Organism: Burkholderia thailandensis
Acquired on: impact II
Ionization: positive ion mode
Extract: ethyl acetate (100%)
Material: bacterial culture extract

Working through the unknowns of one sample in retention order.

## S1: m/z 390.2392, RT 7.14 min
[86.0596,23%] C4H8NO+ / [86.0962,4%] / [91.0535,5%] C7H7+ / [105.0692,10%] C8H9+ / [114.0546,51%] C5H8NO2+ / [115.0568,4%] / [117.0686,6%] / [118.0649,4%] / [120.0806,38%] C8H10N+ / [130.0649,6%] C9H8N+ / [131.0727,7%] / [132.0804,70%] C9H10N+ / [133.0834,6%] / [171.1176,4%] / [176.0463,16%] C8H6N3O2+ / [188.1432,100%] C13H18N+ / [189.1464,13%] / [231.1489,12%] C14H19N2O+ / [245.1652,11%] C15H21N2O+ / [258.9921,9%] / [260.9885,8%] / [273.1596,26%] C16H21N2O2+ / [274.1628,6%] / [276.0186,15%] / [277.1547,55%] C15H21N2O3+ / [278.0156,10%] / [278.1585,9%] / [390.2383,93%] C21H32N3O4+ (precursor)
What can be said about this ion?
Tentative composition C21H32N3O4+. This scan alone may not settle the call. (p = 0.76)

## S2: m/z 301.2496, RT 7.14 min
[81.0686,4%] / [84.0802,80%] C5H10N+ / [85.0834,5%] / [95.0844,5%] / [129.1021,29%] C6H13N2O+ / [130.0858,24%] C6H12NO2+ / [136.0619,4%] / [147.1129,16%] C6H15N2O2+ / [173.0836,7%] / [283.2381,5%] C16H31N2O2+ / [301.2483,100%] C16H33N2O3+ (precursor)
Which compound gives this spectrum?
Tentatively Lys-C10:0, CCCCCCCCCC(=O)NC(CCCCN)C(=O)O (C16H32N2O3, [M+H]+). Class: Carboxylic acids and derivatives. (p = 0.65).
Ranked candidates for C16H32N2O3 [M+H]+: 65% Lys-C10:0, CCCCCCCCCC(=O)NC(CCCCN)C(=O)O | 35% other

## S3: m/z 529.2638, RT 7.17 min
[70.0644,13%] C4H8N+ / [130.0650,12%] C9H8N+ / [146.0598,13%] C9H8NO+ / [227.1181,100%] C14H15N2O+ / [228.1214,17%] / [229.1546,20%] C11H21N2O3+ / [255.1127,77%] C15H15N2O2+ / [256.1170,11%] / [283.1071,48%] C16H15N2O3+ / [284.1110,10%] / [380.1599,22%] C21H22N3O4+ / [381.1655,6%] / [511.2520,5%] C27H35N4O6+
What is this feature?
Tentative composition C27H37N4O7+. Another ion of the same compound would help confirm this. (p = 0.53)

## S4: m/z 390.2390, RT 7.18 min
[72.0800,4%] / [86.0598,9%] C4H8NO+ / [86.0962,5%] C5H12N+ / [91.0540,4%] C7H7+ / [98.0960,3%] / [105.0696,9%] C8H9+ / [114.0548,23%] C5H8NO2+ / [119.0723,3%] / [120.0808,40%] C8H10N+ / [121.0837,5%] / [130.0646,6%] C9H8N+ / [131.0720,5%] / [132.0804,77%] C9H10N+ / [133.0839,8%] / [159.1043,4%] / [176.0474,6%] / [188.1433,100%] C13H18N+ / [189.1457,12%] / [231.1494,12%] C14H19N2O+ / [245.1642,11%] C15H21N2O+ / [258.9915,4%] / [273.1595,27%] C16H21N2O2+ / [274.1639,5%] / [276.0186,4%] / [277.1544,54%] C15H21N2O3+ / [278.0168,3%] / [278.1582,10%] / [390.2378,87%] C21H32N3O4+ (precursor)
Identity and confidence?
Tentative composition C21H32N3O4+. (p = 0.78)

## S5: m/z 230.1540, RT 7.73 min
[86.0962,7%] C5H12N+ / [102.0554,6%] / [127.1123,5%] C8H15O+ / [130.0648,3%] C9H8N+ / [132.1015,6%] / [144.0805,8%] C10H10N+ / [173.0832,45%] C11H11NO+• / [174.0869,7%] / [186.0902,3%] C12H12NO+ / [230.1536,100%] C15H20NO+ (precursor)
Identity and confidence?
Tentatively 3-Methyl-2-pentyl-1H-quinolin-4-one, CCCCCc1[nH]c2ccccc2c(=O)c1C (C15H19NO, [M+H]+). Class: Quinolines and derivatives. (p = 0.62).
Ranked candidates for C15H19NO [M+H]+: 62% 3-Methyl-2-pentyl-1H-quinolin-4-one, CCCCCc1[nH]c2ccccc2c(=O)c1C | 4% 1-Methyl-2-pentyl-4(1H)-quinolinone, CCCCCc1cc(=O)c2ccccc2n1C | 4% 2-methyl-3-pentyl-1H-quinolin-4-one, CCCCCc1c(C)[nH]c2ccccc2c1=O | 30% other

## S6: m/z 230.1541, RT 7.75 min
[86.0957,4%] C5H12N+ / [102.0540,3%] / [127.1115,3%] C8H15O+ / [130.0651,3%] C9H8N+ / [132.1018,3%] / [144.0813,9%] C10H10N+ / [145.0878,3%] / [172.0762,2%] / [173.0835,53%] C11H11NO+• / [174.0877,9%] / [186.0904,3%] C12H12NO+ / [230.1537,100%] C15H20NO+ (precursor)
Best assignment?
Tentatively 3-Methyl-2-pentyl-1H-quinolin-4-one, CCCCCc1[nH]c2ccccc2c(=O)c1C (C15H19NO, [M+H]+). Class: Quinolines and derivatives. (p = 0.62).
Ranked candidates for C15H19NO [M+H]+: 62% 3-Methyl-2-pentyl-1H-quinolin-4-one, CCCCCc1[nH]c2ccccc2c(=O)c1C | 4% 1-Methyl-2-pentyl-4(1H)-quinolinone, CCCCCc1cc(=O)c2ccccc2n1C | 4% 2-methyl-3-pentyl-1H-quinolin-4-one, CCCCCc1c(C)[nH]c2ccccc2c1=O | 30% other

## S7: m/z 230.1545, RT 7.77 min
[86.0955,1%] / [102.0542,2%] / [127.1102,2%] / [130.0653,3%] C9H8N+ / [132.1025,2%] / [144.0807,13%] C10H10N+ / [145.0875,3%] / [172.0756,2%] / [173.0831,63%] C11H11NO+• / [174.0877,8%] / [186.0908,4%] C12H12NO+ / [187.0980,2%] / [230.1535,100%] C15H20NO+ (precursor)
What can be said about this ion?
Tentatively 3-Methyl-2-pentyl-1H-quinolin-4-one, CCCCCc1[nH]c2ccccc2c(=O)c1C (C15H19NO, [M+H]+). Class: Quinolines and derivatives. (p = 0.62).
Ranked candidates for C15H19NO [M+H]+: 62% 3-Methyl-2-pentyl-1H-quinolin-4-one, CCCCCc1[nH]c2ccccc2c(=O)c1C | 4% 1-Methyl-2-pentyl-4(1H)-quinolinone, CCCCCc1cc(=O)c2ccccc2n1C | 4% 2-methyl-3-pentyl-1H-quinolin-4-one, CCCCCc1c(C)[nH]c2ccccc2c1=O | 30% other

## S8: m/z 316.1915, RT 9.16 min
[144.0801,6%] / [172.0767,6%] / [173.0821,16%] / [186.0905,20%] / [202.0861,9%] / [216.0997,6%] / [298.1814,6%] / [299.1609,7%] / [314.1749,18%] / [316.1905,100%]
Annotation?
Ion C19H26NO3+, likely [M+H]+ of C19H25NO3; structure open.

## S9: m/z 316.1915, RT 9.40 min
[97.1014,3%] C7H13+ / [107.0849,2%] C8H11+ / [135.0802,4%] C9H11O+ / [146.0957,3%] C10H12N+ / [172.0753,3%] C11H10NO+ / [173.0834,26%] C11H11NO+• / [174.0900,8%] / [186.0910,11%] C12H12NO+ / [202.0857,13%] C12H12NO2+ / [214.0856,3%] C13H12NO2+ / [316.1905,100%] C19H26NO3+ (precursor)
What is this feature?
Ion C19H26NO3+, likely [M+H]+ of C19H25NO3; structure open. Class: Quinolines and derivatives. (p = 0.85)

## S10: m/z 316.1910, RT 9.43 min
[173.0832,21%] C11H11NO+• / [174.0906,6%] C11H12NO+ / [186.0912,7%] C12H12NO+ / [202.0867,12%] C12H12NO2+ / [214.0867,3%] C13H12NO2+ / [316.1906,100%] C19H26NO3+ (precursor)
Which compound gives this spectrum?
Ion C19H26NO3+, likely [M+H]+ of C19H25NO3; structure open. Class: Quinolines and derivatives. (p = 0.86)

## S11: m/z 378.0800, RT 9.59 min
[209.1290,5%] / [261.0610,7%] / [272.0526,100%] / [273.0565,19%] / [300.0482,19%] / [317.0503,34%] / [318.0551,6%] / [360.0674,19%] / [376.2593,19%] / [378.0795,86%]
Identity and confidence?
Candidate ion formulas, none certain: C12H16N3O11+, score 0.36. Precursor loses H2O to 360.0674.

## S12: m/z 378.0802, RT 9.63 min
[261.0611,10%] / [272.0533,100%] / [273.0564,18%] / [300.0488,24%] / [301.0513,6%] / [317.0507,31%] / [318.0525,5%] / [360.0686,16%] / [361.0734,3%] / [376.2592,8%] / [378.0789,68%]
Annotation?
Candidate ion formulas, none certain: C12H16N3O11+, score 0.23. Precursor loses H2O to 360.0686.

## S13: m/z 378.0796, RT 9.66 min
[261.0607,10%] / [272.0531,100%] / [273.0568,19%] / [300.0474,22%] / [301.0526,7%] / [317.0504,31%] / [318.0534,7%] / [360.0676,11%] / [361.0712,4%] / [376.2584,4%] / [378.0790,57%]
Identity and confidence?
Candidate ion formulas, none certain: C15H17NNaO9+, score 0.75; C21H16NO4S+, score 0.23. The first would be C15H17NO9 as [M+Na]+. If C15H17NNaO9+: fragment formulas: 360.0676 C15H15NNaO8+, 300.0474 C13H11NNaO6+, 272.0531 C12H11NNaO5+, 261.0607 C10H13O8+. Precursor loses H2O to 360.0676.

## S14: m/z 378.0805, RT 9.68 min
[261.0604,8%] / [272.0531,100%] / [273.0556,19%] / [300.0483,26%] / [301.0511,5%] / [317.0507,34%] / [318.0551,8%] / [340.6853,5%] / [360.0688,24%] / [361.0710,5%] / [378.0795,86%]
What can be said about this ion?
Candidate ion formulas, none certain: C21H16NO4S+, score 0.47. Precursor loses H2O to 360.0688.

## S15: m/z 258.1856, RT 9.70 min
[86.0962,1%] / [130.0651,2%] C9H8N+ / [132.1014,1%] / [144.0807,9%] C10H10N+ / [145.0869,3%] / [160.0754,1%] / [172.0760,2%] / [173.0834,54%] C11H11NO+• / [174.0549,1%] / [174.0873,10%] / [175.0911,1%] / [184.0755,5%] / [185.0793,1%] / [186.0918,9%] C12H12NO+ from *CCc1[nH]c2ccccc2c(=O)c1C / [187.0970,3%] / [188.1051,1%] / [198.0913,4%] / [199.0955,1%] / [200.1058,1%] / [212.1073,1%] / [256.1693,25%] / [258.1850,100%] C17H24NO+ (precursor)
Annotation?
[M+H]+ of C17H23NO, probably HMHQ, CCCCCCCc1[nH]c2ccccc2c(=O)c1C. Class: Quinolines and derivatives. (p = 0.81).
Ranked candidates for C17H23NO [M+H]+: 81% HMHQ, CCCCCCCc1[nH]c2ccccc2c(=O)c1C | 19% other
